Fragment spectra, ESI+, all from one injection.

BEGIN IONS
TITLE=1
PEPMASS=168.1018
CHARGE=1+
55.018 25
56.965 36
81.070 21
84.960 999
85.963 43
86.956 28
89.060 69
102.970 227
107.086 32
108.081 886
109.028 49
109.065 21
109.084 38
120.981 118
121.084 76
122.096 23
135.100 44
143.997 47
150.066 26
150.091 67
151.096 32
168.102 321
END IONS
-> Best ion formula, uncertain: C9H14NO2+. Much of the strong signal is not assigned to this ion. tR 155 s.

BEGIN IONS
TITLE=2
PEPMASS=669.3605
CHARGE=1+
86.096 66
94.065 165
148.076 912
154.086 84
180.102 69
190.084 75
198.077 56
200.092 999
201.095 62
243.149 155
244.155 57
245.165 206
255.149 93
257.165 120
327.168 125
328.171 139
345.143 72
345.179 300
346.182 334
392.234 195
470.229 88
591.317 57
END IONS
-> Best ion formula, uncertain: C34H49N6O8+. Another ion of the same compound would help confirm this. tR 145 s.
Peak formulas, by exact mass: 86.096 C5H12N+; 94.065 C6H8N+; 148.076 C9H10NO+; 154.086 C8H12NO2+; 180.102 C10H14NO2+; 200.092 C9H14NO4+; 243.149 C15H19N2O+; 245.165 C15H21N2O+; 255.149 C16H19N2O+; 257.165 C16H21N2O+; 392.234 C24H30N3O2+; 470.229 C25H32N3O6+

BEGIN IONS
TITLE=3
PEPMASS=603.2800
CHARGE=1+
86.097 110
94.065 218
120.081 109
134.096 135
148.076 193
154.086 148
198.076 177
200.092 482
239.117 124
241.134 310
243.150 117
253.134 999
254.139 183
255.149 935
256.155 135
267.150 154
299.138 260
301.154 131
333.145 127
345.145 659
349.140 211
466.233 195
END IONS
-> Tentative formulas, best first: C33H39N4O7+, score 0.15. By mass alone: 154.086 C8H12NO2+, 134.096 C9H12N+, 120.081 C8H10N+, 94.065 C6H8N+, 86.097 C5H12N+. tR 155 s.

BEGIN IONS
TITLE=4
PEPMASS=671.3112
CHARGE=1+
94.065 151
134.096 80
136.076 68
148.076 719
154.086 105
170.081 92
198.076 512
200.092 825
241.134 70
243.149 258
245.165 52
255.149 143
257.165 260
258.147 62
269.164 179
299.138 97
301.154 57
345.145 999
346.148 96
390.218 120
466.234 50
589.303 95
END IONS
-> Tentative formulas, best first: C42H43N2O6+, score 0.08. By mass alone: 170.081 C8H12NO3+, 154.086 C8H12NO2+, 136.076 C8H10NO+, 134.096 C9H12N+, 94.065 C6H8N+. tR 150 s.

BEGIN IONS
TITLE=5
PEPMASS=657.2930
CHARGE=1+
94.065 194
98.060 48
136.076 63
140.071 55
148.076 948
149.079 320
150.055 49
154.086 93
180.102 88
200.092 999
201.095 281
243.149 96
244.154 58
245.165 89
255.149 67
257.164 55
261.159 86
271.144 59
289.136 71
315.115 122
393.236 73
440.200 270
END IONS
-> By mass alone: 154.086 C8H12NO2+, 140.071 C7H10NO2+, 136.076 C8H10NO+, 94.065 C6H8N+. tR 159 s.

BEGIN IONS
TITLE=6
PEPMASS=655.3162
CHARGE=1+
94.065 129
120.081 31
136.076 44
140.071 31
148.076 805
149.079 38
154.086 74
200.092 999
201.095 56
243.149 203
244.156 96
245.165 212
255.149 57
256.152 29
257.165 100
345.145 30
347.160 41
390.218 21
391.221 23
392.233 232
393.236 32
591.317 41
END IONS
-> By mass alone: 154.086 C8H12NO2+, 94.065 C6H8N+. tR 152 s.

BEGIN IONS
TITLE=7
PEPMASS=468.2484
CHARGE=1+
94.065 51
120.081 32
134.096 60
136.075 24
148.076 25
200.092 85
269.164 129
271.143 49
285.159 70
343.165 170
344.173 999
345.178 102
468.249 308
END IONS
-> Best ion formula, uncertain: C26H34N3O5+. tR 148 s.
Peak formulas, by exact mass: 94.065 C6H8N+; 134.096 C9H12N+; 200.092 C9H14NO4+; 269.164 C17H21N2O+; 271.143 C16H19N2O2+; 285.159 C17H21N2O2+; 343.165 C19H23N2O4+; 344.173 C19H24N2O4+•; 468.249 C26H34N3O5+ (precursor)

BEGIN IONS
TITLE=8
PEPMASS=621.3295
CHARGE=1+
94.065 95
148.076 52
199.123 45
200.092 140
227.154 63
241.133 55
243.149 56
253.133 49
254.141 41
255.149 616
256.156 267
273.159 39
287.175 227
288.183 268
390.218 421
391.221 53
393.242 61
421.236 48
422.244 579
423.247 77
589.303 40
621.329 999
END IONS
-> By mass alone: 94.065 C6H8N+. tR 140 s.

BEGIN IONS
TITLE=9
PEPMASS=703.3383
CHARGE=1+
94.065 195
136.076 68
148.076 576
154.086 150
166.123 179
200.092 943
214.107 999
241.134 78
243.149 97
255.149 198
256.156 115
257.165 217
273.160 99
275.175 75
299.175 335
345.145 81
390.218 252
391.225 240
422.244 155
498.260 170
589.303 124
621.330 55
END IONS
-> By mass alone: 166.123 C10H16NO+, 154.086 C8H12NO2+, 136.076 C8H10NO+, 94.065 C6H8N+. tR 152 s.

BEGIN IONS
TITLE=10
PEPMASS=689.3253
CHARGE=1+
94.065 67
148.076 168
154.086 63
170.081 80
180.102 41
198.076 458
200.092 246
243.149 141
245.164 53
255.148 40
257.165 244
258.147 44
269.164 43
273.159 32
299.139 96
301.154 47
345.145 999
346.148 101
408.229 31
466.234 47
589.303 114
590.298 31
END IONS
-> By mass alone: 154.086 C8H12NO2+, 94.065 C6H8N+. tR 144 s.

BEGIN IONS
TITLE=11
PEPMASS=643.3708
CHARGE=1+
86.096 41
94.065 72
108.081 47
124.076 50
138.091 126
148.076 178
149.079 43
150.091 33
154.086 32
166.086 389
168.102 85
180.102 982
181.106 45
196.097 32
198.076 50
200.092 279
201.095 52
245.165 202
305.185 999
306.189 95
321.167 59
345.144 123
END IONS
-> By mass alone: 138.091 C8H12NO+, 124.076 C7H10NO+, 94.065 C6H8N+. tR 147 s.

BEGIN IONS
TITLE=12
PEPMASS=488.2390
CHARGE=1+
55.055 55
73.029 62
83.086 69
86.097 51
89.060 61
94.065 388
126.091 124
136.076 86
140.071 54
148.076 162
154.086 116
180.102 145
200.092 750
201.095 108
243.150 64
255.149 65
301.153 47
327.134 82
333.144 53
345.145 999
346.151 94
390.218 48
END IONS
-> Tentative formulas, best first: C25H34N3O7+, score 0.48. By mass alone: 154.086 C8H12NO2+, 140.071 C7H10NO2+, 136.076 C8H10NO+, 126.091 C7H12NO+, 94.065 C6H8N+, 89.060 C4H9O2+, 86.097 C5H12N+, 83.086 C6H11+, 73.029 C3H5O2+, 55.055 C4H7+. tR 159 s.

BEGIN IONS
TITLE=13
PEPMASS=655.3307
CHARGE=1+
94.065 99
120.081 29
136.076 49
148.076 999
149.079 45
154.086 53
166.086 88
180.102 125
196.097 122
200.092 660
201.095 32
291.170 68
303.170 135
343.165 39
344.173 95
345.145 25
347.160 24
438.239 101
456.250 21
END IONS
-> By mass alone: 154.086 C8H12NO2+, 94.065 C6H8N+. tR 142 s.

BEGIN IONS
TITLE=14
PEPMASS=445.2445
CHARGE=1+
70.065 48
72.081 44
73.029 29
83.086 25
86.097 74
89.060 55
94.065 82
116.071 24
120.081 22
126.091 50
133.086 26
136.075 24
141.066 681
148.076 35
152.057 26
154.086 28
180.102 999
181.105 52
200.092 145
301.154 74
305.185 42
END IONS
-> Tentative formulas, best first: C23H33N4O5+, score 0.28. By mass alone: 141.066 C6H9N2O2+, 126.091 C7H12NO+, 94.065 C6H8N+, 89.060 C4H9O2+, 86.097 C5H12N+. tR 142 s.

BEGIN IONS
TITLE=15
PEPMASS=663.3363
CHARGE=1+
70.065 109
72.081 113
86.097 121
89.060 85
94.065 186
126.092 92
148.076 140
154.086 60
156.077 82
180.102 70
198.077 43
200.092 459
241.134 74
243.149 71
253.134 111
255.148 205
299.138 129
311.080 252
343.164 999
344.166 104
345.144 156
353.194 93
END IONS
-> By mass alone: 126.092 C7H12NO+, 94.065 C6H8N+, 89.060 C4H9O2+, 86.097 C5H12N+, 72.081 C4H10N+, 70.065 C4H8N+. tR 156 s.

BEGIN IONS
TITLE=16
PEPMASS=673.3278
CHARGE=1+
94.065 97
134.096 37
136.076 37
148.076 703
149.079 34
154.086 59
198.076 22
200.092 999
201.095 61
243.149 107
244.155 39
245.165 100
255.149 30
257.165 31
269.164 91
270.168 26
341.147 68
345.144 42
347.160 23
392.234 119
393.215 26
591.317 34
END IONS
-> By mass alone: 154.086 C8H12NO2+, 94.065 C6H8N+. tR 149 s.

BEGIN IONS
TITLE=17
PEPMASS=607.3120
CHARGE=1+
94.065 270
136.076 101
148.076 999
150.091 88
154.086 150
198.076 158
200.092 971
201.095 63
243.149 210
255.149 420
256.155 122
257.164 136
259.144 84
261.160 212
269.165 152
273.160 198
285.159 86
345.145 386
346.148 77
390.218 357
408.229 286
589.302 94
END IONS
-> Tentatively C=CC1=C(C)C(Cc2[nH]c(Cc3[nH]c(C=C4NC(=O)C(C)C4CC)c(C)c3CC(O)C(=O)O)c(CCC(=O)O)c2C)NC1=O or a related isomer (C33H42N4O7, [M+H]+). Likely class: Tetrapyrroles and derivatives. tR 155 s.
Peak formulas, by exact mass: 94.065 C6H8N+; 136.076 C8H10NO+; 148.076 C9H10NO+; 150.091 C9H12NO+; 154.086 C8H12NO2+; 198.076 C9H12NO4+; 200.092 C9H14NO4+; 243.149 C15H19N2O+; 255.149 C16H19N2O+; 257.164 C16H21N2O+; 259.144 C15H19N2O2+; 261.160 C15H21N2O2+; 269.165 C17H21N2O+; 273.160 C16H21N2O2+; 285.159 C17H21N2O2+; 345.145 C18H21N2O5+; 390.218 C24H28N3O2+; 408.229 C24H30N3O3+; 589.302 C33H41N4O6+

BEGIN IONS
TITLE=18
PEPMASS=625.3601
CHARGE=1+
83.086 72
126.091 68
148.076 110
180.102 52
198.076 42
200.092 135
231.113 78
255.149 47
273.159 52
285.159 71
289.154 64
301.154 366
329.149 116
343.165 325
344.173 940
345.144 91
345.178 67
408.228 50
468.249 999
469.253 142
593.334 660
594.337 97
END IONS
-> Likely formula C34H48N4O7 ([M+H]+, ion C34H49N4O7+). This scan alone may not settle the call. tR 159 s.
Peak formulas, by exact mass: 83.086 C6H11+; 126.091 C7H12NO+; 148.076 C9H10NO+; 180.102 C10H14NO2+; 198.076 C9H12NO4+; 200.092 C9H14NO4+; 231.113 C13H15N2O2+; 255.149 C16H19N2O+; 273.159 C16H21N2O2+; 285.159 C17H21N2O2+; 289.154 C16H21N2O3+; 301.154 C17H21N2O3+; 329.149 C18H21N2O4+; 343.165 C19H23N2O4+; 344.173 C19H24N2O4+•; 345.144 C18H21N2O5+; 408.228 C24H30N3O3+; 468.249 C26H34N3O5+; 593.334 C33H45N4O6+

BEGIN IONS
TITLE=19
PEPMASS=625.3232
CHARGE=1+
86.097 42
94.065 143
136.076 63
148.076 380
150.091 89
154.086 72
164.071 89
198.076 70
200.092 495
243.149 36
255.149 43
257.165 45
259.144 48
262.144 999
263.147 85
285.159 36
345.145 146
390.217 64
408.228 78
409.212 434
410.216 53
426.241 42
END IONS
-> Tentative formulas, best first: C33H45N4O8+, score 0.15. By mass alone: 154.086 C8H12NO2+, 150.091 C9H12NO+, 136.076 C8H10NO+, 94.065 C6H8N+. tR 140 s.

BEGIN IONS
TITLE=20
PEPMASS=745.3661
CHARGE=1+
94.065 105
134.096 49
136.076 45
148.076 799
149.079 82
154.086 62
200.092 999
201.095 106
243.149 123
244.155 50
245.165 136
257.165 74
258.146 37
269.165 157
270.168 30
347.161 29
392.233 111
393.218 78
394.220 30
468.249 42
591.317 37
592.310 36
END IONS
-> By mass alone: 154.086 C8H12NO2+, 94.065 C6H8N+. tR 145 s.

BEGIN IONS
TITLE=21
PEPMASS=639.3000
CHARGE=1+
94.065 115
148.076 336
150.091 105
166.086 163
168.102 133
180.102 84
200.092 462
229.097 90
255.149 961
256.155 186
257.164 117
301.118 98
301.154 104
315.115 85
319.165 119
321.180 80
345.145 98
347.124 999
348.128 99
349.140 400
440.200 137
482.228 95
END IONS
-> By mass alone: 150.091 C9H12NO+, 94.065 C6H8N+. tR 154 s.

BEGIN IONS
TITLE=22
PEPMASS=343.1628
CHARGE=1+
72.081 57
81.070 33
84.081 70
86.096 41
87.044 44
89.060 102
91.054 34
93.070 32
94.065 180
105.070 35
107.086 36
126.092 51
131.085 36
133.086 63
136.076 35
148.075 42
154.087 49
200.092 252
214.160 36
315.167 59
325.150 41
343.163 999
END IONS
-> Likely formula C17H24N2O4 ([M+Na]+, ion C17H24N2NaO4+). Another ion of the same compound would help confirm this. tR 156 s.
Peak formulas, by exact mass: 72.081 C4H10N+; 81.070 C6H9+; 84.081 C5H10N+; 86.096 C5H12N+; 87.044 C4H7O2+; 91.054 C7H7+; 93.070 C7H9+; 94.065 C6H8N+; 105.070 C8H9+; 107.086 C8H11+; 126.092 C7H12NO+; 131.085 C10H11+; 136.076 C8H10NO+; 148.075 C9H10NO+; 154.087 C8H12NO2+; 200.092 C9H14NO4+; 214.160 C15H20N+; 315.167 C16H24N2NaO3+; 343.163 C17H24N2NaO4+ (precursor)

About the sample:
Source given for the study: environmental samples
Instrument: Q Exactive
Study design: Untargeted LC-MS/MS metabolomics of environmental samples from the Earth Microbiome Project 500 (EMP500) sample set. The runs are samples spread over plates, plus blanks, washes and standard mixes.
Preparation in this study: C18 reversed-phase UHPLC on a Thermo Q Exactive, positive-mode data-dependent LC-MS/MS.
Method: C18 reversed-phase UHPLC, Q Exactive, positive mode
Project: EMP 500 Metabolomics
Tags: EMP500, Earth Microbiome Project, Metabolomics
